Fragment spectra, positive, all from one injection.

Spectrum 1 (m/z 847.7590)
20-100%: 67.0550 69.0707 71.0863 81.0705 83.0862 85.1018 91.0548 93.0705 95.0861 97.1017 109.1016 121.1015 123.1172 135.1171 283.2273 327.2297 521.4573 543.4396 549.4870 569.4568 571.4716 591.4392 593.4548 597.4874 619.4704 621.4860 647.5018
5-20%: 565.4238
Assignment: Ion formula C53H100NO6+; adduct and structure open. Likely class: Glycerolipids. What was isolated is the M+1 isotope of that ion. Estimated probability 0.96. The spectrum may be mixed. RT 1092 s. CE 27.5.

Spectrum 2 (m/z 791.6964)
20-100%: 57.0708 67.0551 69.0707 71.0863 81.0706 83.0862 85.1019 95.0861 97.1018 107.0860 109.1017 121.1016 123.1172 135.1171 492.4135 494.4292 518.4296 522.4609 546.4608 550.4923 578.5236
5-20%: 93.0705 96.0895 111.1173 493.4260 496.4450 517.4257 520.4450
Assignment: Tentative composition C49H92NO6+. RT 1092 s. CE 27.5.

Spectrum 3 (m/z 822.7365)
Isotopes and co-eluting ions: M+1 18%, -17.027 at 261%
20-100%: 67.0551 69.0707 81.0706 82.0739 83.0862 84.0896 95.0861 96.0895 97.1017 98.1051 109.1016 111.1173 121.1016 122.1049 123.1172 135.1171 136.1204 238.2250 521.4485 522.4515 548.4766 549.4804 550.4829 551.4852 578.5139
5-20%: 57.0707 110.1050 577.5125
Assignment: By mass alone: 95.0861 C7H11+, 83.0862 C6H11+, 81.0706 C6H9+. RT 1094 s. CE 27.5.

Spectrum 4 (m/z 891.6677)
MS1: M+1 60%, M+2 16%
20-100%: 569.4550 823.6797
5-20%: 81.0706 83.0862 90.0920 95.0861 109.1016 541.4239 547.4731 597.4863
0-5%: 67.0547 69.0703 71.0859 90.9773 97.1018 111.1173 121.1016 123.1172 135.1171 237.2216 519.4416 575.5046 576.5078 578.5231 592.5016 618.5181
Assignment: By mass alone: 95.0861 C7H11+, 90.0920 C4H12NO+, 81.0706 C6H9+. RT 1094 s. CE 27.5.

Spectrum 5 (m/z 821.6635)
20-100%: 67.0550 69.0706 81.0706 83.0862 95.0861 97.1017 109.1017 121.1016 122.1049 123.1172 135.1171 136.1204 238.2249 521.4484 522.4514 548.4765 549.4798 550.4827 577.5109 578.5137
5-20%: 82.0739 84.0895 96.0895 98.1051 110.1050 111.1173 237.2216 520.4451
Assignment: Ion formula C51H90NaO6+; adduct and structure open. This ion alone may not settle the call. The spectrum may be mixed. RT 1094 s. CE 27.5.

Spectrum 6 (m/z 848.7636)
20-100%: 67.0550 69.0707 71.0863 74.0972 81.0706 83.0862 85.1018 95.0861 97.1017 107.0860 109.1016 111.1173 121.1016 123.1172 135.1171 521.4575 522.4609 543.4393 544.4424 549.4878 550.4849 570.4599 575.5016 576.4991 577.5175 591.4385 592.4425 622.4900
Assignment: Tentative composition C53H100NO6+. What was isolated is the M+2 isotope of that ion. Estimated probability 0.86. The spectrum may be mixed. RT 1094 s. CE 27.5.

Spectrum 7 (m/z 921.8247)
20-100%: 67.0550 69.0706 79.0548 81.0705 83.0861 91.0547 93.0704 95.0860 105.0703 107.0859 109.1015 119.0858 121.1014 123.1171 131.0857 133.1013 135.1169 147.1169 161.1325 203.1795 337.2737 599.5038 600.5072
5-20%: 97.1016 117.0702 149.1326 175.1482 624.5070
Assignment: Tentative composition C61H109O5+. The spectrum may be mixed. RT 1094 s. CE 27.5.

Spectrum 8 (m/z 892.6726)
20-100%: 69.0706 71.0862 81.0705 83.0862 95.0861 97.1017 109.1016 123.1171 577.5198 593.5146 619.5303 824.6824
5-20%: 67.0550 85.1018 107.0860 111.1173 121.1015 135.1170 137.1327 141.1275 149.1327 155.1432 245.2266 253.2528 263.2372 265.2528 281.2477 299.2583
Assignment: By mass alone: 95.0861 C7H11+, 83.0862 C6H11+, 81.0705 C6H9+. The spectrum may be mixed. RT 1095 s. CE 27.5.

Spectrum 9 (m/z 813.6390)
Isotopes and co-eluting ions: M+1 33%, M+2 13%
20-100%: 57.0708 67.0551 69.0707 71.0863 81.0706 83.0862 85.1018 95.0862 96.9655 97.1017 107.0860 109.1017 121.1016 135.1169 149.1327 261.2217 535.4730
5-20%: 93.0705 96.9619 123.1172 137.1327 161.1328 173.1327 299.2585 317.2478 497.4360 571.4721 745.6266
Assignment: Probably PA 44:2, C47H89O8P, as [M+H]+. This scan alone may not settle the call. Estimated probability 0.70. RT 1096 s. CE 27.5.

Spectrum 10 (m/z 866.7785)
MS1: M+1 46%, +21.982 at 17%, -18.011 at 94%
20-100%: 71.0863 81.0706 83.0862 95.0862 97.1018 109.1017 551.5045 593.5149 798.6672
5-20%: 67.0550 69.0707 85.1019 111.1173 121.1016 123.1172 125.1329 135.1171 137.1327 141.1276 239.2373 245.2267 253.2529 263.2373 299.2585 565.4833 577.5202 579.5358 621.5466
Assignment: Tentative composition C53H104NO7+. RT 1097 s. CE 27.5.

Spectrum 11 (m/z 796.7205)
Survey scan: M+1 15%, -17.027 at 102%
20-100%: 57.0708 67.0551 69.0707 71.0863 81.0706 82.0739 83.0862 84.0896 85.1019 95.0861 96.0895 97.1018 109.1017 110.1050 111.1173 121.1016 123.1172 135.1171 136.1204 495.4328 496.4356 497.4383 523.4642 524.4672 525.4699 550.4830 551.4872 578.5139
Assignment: By mass alone: 95.0861 C7H11+, 83.0862 C6H11+, 81.0706 C6H9+. RT 1098 s. CE 27.5.

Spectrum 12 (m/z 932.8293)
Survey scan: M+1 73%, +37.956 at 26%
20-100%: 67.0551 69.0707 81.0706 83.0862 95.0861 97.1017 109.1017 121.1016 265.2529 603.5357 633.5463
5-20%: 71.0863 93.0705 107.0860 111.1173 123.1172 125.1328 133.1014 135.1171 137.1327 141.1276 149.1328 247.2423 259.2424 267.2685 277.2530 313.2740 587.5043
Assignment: Tentative composition C58H110NO7+. RT 1099 s. CE 27.5.

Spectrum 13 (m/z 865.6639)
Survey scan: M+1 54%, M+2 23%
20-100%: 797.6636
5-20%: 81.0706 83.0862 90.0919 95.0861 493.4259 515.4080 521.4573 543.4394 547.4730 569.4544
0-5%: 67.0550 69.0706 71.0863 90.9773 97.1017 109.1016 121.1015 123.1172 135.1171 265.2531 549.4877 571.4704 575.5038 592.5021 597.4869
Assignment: By mass alone: 95.0861 C7H11+, 90.0919 C4H12NO+, 81.0706 C6H9+. RT 1099 s. CE 27.5.

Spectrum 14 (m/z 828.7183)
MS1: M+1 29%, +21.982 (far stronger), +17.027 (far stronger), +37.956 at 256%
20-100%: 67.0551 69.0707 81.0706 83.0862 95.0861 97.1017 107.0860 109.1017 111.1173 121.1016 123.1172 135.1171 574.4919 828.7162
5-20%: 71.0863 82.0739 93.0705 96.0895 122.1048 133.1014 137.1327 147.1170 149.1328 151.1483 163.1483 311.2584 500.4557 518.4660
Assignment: By mass alone: 109.1017 C8H13+, 95.0861 C7H11+, 81.0706 C6H9+. RT 1103 s. CE 27.5.

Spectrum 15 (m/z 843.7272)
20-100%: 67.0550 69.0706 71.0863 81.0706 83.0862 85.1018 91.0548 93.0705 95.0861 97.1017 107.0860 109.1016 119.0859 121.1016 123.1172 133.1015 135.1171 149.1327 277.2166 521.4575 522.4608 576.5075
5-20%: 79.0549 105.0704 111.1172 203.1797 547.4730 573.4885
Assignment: Tentative composition C53H96NO6+. RT 1104 s. CE 27.5.

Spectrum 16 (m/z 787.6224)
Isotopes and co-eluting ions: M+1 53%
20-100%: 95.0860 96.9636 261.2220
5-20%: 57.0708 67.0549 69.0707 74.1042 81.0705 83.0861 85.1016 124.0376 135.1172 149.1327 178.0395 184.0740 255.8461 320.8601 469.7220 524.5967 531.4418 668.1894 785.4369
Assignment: Ion formula C47H88KO6+; adduct and structure open. Likely class: Glycerolipids. This ion alone may not settle the call. Estimated probability 0.98. RT 1105 s. CE 27.5.

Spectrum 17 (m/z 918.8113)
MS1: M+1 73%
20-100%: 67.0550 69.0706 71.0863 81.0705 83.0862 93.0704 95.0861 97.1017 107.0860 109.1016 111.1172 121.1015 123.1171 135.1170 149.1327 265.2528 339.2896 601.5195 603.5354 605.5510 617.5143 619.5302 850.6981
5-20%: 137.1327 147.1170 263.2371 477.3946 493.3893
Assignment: Tentative composition C57H108NO7+. RT 1106 s. CE 27.5.

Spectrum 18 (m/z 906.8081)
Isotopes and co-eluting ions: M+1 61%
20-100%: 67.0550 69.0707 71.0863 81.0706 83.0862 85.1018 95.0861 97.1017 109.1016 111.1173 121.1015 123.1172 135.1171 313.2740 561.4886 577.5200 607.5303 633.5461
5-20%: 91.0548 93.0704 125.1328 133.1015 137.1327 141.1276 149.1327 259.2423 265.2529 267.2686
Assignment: By mass alone: 95.0861 C7H11+, 83.0862 C6H11+, 81.0706 C6H9+. RT 1107 s. CE 27.5.

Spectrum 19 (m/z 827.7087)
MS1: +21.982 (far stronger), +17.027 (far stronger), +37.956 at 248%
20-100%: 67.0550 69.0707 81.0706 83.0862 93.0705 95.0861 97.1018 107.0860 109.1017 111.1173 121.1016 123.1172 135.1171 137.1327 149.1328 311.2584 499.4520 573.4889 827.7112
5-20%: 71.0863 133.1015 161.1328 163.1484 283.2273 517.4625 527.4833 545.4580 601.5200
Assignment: By mass alone: 109.1017 C8H13+, 95.0861 C7H11+, 81.0706 C6H9+. RT 1107 s. CE 27.5.

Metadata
Sample origin: Homo sapiens
Acquired on: Thermo Q Exactive Orbitrap
Clinical group: healthy
Extract: hexane phase (neutral lipids)
Material: adipose tissue
Sample metadata: extraction phase: HEX; chromatography: Reversed phase; Thermo Accucore C18 (150 x 2.1mm,2.6um)
Study: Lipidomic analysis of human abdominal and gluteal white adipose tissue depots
